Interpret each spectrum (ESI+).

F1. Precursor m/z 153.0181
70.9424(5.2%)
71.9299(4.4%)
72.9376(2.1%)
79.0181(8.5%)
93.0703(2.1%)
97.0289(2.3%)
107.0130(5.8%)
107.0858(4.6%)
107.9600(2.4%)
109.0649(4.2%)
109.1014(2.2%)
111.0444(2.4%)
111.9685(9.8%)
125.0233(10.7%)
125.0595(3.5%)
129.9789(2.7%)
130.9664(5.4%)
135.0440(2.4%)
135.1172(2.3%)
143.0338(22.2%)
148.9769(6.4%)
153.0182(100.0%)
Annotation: Fragments with one fitting formula: 125.0233 C6H5O3+, 97.0289 C5H5O2+, 79.0181 C5H3O+. No confident formula. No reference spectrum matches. Observed at 153 s.

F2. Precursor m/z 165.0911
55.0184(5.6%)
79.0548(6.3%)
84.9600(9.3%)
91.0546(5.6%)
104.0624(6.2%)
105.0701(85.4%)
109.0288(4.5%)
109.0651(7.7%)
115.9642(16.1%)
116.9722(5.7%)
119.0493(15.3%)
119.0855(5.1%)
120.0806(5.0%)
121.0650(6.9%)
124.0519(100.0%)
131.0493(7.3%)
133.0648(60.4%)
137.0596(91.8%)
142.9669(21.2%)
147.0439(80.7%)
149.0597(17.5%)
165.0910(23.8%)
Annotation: Fragments with one fitting formula: 121.0650 C8H9O+, 120.0806 C8H10N+, 119.0855 C9H11+, 109.0651 C7H9O+, 105.0701 C8H9+, 91.0546 C7H7+, 79.0548 C6H7+, 55.0184 C3H3O+. No confident formula. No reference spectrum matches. Observed at 153 s.

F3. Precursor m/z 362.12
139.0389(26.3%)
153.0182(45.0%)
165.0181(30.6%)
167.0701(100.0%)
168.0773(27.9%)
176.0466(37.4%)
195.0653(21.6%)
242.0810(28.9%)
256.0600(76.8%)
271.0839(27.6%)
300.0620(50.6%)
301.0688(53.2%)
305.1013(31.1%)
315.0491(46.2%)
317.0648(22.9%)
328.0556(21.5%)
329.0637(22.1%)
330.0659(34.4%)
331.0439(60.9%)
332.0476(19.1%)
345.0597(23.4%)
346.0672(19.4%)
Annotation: Fragments with one fitting formula: 168.0773 C7H10N3O2+, 165.0181 C8H5O4+, 139.0389 C7H7O3+. No confident formula. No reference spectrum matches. Observed at 159 s.

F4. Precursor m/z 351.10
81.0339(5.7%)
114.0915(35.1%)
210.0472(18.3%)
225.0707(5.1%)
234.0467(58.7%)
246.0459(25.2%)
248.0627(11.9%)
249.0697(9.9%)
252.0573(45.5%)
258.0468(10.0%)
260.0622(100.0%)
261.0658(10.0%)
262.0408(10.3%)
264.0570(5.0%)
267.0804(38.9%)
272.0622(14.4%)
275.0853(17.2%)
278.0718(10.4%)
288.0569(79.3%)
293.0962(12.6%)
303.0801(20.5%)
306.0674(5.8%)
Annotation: Fragments with one fitting formula: 114.0915 C6H12NO+, 81.0339 C5H5O+. No confident formula. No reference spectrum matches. Observed at 154 s.

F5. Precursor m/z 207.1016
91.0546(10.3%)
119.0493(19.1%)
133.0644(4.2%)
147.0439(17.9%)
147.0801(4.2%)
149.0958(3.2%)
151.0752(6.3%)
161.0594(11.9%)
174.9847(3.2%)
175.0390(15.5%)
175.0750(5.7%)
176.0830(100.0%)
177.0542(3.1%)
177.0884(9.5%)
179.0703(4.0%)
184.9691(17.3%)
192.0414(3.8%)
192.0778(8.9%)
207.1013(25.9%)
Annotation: Fragments with one fitting formula: 91.0546 C7H7+. No confident formula. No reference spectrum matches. Observed at 158 s.

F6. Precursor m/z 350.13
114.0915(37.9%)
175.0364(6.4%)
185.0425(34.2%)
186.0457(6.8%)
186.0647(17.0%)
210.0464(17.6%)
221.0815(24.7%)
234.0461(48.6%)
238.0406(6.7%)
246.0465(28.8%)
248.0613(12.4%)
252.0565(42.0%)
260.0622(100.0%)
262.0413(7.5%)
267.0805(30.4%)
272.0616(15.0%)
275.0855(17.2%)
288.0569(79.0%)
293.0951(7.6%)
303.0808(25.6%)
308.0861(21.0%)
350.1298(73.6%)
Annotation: Best ion formula, uncertain: C16H22NaO7+. What was isolated is the M+1 isotope of that ion. Observed at 153 s.

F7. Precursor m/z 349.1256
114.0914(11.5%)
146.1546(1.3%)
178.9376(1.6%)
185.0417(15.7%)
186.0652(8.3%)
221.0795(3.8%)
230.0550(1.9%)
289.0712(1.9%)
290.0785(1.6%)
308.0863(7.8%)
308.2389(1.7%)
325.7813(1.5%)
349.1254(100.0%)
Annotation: Fragments with one fitting formula: 146.1546 C8H20NO+, 114.0914 C6H12NO+. No confident formula. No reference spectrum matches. Observed at 153 s.

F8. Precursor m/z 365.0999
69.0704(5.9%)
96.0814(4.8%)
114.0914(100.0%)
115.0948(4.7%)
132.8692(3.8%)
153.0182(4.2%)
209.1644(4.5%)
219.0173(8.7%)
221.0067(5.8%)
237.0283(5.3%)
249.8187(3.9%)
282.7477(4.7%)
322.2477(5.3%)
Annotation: Fragments with one fitting formula: 114.0914 C6H12NO+, 69.0704 C5H9+. No confident formula. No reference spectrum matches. Observed at 154 s.

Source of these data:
Source: Euphorbiaceae
MS platform: Q-Exactive Plus
Study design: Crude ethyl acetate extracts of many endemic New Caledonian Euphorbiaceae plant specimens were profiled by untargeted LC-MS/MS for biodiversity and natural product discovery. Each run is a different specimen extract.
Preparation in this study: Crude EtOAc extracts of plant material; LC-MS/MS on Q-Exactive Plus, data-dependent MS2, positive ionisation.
Method: Q-Exactive Plus, ddMS2, positive mode
Extract: ethyl acetate
Material: plant crude extract
Setting: New Caledonia
Dataset: New Caledonian Euphorbiaceae part2
